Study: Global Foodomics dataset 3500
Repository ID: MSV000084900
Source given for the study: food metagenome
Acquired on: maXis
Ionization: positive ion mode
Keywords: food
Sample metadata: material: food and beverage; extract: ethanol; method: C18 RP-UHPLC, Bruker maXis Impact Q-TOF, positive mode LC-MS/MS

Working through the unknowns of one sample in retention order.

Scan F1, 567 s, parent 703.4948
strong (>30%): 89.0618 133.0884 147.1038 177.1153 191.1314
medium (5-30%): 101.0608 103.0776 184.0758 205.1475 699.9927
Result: Tentative composition C36H72NaO11+. This ion alone may not settle the call. Much of the strong signal is not assigned to this ion.

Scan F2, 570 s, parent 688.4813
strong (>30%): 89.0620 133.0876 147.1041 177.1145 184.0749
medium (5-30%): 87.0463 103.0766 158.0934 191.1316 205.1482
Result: By mass alone: 103.0766 C5H11O2+.

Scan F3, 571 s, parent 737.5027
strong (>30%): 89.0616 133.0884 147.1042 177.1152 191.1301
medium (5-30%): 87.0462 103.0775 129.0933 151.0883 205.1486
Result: No annotation.

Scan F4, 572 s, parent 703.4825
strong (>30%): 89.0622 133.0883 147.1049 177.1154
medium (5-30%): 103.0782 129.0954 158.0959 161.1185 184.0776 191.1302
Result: By mass alone: 161.1185 C8H17O3+.

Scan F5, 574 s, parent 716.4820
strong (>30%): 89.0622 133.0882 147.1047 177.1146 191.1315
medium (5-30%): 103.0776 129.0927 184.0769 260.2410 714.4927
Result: Unassigned.

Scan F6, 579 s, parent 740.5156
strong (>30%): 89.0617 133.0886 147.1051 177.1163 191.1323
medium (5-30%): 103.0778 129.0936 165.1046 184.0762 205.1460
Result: Probably PE 34:1, C39H76NO8P, as [M+Na]+. This ion alone may not settle the call. Confidence 0.71.
Peaks: 205.1460 = C13H19NO+•; 191.1323 = C12H17NO+•; 184.0762 = C12H10NO+; 177.1163 = C11H15NO+•; 147.1051 = C10H13N+•

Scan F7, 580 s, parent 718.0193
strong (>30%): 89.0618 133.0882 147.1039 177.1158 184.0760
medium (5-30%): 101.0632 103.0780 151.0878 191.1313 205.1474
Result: Not annotated.

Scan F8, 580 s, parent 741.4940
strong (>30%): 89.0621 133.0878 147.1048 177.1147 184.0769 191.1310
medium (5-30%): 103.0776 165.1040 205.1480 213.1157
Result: Unassigned.

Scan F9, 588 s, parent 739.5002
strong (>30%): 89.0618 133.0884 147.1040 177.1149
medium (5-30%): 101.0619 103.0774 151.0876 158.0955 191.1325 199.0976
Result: By mass alone: 151.0876 C8H11N2O+.

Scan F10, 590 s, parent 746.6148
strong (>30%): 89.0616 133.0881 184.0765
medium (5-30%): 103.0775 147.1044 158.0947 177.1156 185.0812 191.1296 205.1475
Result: Tentative composition C41H85N3O6P+. This ion alone may not settle the call. Confidence 0.56.
Peaks: 184.0765 = C12H10NO+

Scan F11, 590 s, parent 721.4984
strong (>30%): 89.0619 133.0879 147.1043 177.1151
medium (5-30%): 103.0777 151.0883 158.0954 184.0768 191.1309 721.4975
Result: No confident match or formula.

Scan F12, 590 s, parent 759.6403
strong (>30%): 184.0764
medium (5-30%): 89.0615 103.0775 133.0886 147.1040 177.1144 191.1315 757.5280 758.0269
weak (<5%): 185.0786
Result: Ion C43H88N2O6P+, likely [M+H]+ of C43H87N2O6P; structure open. Class: Sphingolipids. Confidence 0.89.
Peaks: 184.0764 = C12H10NO+

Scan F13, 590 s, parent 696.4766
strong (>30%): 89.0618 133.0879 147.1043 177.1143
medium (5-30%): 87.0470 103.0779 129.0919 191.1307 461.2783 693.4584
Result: By mass alone: 129.0919 C7H13O2+.

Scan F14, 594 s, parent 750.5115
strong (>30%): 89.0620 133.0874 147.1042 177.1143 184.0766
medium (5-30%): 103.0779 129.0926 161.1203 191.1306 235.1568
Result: Unknown.

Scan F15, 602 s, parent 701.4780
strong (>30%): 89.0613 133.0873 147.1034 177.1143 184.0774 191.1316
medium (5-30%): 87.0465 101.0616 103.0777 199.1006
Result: No annotation.

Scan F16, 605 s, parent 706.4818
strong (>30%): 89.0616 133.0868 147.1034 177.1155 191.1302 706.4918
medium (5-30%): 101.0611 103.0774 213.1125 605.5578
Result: By mass alone: 101.0611 C5H9O2+.

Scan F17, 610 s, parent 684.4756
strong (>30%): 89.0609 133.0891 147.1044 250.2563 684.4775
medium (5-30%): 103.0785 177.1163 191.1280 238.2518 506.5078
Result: By mass alone: 89.0609 C4H9O2+. Often a marker: 89.0609 (polyethylene glycol unit); isomers are possible.

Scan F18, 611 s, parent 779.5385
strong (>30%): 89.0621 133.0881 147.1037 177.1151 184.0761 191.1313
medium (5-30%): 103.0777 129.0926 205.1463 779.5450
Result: By mass alone: 129.0926 C7H13O2+.

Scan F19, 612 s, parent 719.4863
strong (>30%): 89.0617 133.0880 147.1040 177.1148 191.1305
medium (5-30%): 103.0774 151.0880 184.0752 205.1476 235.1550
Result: Tentative composition C40H72KO8+. This ion alone may not settle the call. Much of the strong signal is not assigned to this ion.

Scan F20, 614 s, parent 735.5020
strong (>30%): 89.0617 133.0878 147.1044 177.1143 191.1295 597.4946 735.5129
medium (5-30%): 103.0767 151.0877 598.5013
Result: By mass alone: 103.0767 C5H11O2+.

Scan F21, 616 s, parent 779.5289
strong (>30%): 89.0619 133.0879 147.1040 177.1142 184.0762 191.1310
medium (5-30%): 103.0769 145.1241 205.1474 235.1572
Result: Unknown.

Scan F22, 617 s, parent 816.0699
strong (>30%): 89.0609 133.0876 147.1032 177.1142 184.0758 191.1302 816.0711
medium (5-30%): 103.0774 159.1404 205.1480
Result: By mass alone: 147.1032 C7H15O3+, 89.0609 C4H9O2+. Often a marker: 89.0609 (polyethylene glycol unit); isomers are possible.

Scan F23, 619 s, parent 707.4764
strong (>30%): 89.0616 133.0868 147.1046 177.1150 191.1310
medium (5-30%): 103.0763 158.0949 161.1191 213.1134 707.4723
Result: By mass alone: 103.0763 C5H11O2+.

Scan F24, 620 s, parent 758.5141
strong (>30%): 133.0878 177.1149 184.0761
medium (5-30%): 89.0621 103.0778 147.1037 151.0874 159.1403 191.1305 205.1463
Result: Unassigned.

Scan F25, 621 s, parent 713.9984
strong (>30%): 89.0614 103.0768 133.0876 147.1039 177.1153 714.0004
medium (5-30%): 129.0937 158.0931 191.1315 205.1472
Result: By mass alone: 103.0768 C5H11O2+.

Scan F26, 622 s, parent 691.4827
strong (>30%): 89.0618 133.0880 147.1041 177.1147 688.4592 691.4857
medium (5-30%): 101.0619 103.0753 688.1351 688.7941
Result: Unassigned.

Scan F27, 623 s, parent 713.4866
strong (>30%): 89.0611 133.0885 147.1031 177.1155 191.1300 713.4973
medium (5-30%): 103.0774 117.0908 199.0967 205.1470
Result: By mass alone: 147.1031 C7H15O3+.

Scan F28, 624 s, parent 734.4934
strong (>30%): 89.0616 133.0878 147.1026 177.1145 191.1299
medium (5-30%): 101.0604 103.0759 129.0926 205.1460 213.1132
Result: Tentative composition C34H72NO15+. The call may need more than this one scan.

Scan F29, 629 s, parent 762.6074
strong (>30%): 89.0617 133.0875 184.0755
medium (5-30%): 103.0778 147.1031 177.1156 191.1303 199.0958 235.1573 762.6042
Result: By mass alone: 147.1031 C7H15O3+.

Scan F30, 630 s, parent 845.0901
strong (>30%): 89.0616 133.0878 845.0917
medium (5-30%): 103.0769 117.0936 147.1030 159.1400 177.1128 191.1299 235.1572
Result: By mass alone: 147.1030 C7H15O3+.

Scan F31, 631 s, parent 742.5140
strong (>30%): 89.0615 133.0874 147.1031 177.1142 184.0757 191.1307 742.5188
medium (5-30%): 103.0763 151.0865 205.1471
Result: By mass alone: 147.1031 C7H15O3+, 103.0763 C5H11O2+.

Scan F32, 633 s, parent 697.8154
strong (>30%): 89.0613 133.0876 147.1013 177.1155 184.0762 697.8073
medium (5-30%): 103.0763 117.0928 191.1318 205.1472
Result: By mass alone: 103.0763 C5H11O2+.

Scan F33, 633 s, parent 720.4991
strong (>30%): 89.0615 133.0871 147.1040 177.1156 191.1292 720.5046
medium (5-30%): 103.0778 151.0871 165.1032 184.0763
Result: By mass alone: 165.1032 C9H13N2O+.

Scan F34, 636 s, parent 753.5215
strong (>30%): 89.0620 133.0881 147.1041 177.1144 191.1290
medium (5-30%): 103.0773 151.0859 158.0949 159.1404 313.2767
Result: Unassigned.
